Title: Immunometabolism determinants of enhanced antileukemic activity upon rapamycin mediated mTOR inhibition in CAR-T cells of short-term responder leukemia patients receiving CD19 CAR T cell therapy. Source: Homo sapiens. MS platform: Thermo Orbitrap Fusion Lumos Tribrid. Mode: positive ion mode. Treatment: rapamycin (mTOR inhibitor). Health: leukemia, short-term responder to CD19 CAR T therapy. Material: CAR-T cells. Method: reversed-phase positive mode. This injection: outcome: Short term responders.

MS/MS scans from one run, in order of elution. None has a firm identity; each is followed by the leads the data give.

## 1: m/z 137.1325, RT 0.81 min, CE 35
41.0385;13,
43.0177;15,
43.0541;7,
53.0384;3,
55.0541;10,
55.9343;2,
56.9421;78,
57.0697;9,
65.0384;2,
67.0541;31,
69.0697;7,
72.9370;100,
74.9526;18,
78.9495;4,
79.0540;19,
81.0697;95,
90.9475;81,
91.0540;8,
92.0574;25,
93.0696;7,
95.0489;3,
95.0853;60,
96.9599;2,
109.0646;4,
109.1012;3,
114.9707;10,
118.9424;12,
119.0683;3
Ion formula C10H17+; adduct and structure open. Some main peaks are unassigned, so the spectrum may be mixed. The spectrum may be mixed.

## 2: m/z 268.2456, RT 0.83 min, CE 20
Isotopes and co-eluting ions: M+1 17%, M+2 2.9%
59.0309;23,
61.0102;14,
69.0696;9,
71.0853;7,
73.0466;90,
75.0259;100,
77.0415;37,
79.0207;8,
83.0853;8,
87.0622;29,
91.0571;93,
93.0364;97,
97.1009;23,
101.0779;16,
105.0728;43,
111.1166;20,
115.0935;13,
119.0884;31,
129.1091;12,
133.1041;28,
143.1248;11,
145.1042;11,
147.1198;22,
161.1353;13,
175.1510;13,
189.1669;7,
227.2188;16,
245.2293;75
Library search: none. No confident formula.

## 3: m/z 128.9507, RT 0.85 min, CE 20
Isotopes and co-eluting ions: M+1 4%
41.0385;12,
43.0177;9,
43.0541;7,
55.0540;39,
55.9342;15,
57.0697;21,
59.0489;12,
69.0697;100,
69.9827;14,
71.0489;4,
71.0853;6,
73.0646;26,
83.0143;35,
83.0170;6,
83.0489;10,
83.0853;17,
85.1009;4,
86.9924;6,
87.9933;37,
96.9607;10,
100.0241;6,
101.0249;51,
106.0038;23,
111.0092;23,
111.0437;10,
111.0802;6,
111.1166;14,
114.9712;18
Tentative composition C2H3Cl2O2+. The call may need more than this one scan. Some main peaks are unassigned, so the spectrum may be mixed.

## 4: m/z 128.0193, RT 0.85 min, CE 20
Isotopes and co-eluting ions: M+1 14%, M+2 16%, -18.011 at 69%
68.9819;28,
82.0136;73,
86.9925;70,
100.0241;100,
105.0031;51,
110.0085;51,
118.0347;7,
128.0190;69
Likely magnesium adduct ion: MgC3H6NO3+.

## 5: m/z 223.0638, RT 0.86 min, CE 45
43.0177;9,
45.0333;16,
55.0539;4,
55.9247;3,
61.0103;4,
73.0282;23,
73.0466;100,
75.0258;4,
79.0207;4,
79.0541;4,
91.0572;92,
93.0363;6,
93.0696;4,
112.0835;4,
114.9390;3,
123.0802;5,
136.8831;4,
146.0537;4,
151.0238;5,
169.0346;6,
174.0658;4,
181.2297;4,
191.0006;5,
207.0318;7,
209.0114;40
Reads as metal adduct ion.

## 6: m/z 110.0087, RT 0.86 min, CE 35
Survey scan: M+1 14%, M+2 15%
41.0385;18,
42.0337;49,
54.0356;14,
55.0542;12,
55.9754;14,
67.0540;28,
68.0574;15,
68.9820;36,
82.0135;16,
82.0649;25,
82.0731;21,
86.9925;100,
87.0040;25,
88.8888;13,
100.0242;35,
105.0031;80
Likely magnesium adduct ion: MgC3H4NO2+.

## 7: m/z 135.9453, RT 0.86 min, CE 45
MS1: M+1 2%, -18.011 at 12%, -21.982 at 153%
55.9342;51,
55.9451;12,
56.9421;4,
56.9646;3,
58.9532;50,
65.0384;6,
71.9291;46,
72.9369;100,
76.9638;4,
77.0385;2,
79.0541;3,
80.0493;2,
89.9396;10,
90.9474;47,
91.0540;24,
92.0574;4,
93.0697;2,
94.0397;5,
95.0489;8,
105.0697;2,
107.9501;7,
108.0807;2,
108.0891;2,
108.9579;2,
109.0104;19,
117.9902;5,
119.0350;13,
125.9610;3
Reads as inorganic or metal-containing ion.

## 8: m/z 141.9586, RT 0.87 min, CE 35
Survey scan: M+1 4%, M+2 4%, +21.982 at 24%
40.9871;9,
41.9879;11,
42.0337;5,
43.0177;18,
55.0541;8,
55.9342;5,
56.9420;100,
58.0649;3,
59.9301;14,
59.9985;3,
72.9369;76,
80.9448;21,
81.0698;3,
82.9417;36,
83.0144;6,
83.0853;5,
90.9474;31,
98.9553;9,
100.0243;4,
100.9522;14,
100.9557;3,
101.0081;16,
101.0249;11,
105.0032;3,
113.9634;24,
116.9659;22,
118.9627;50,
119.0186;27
Reads as inorganic or metal-containing ion.
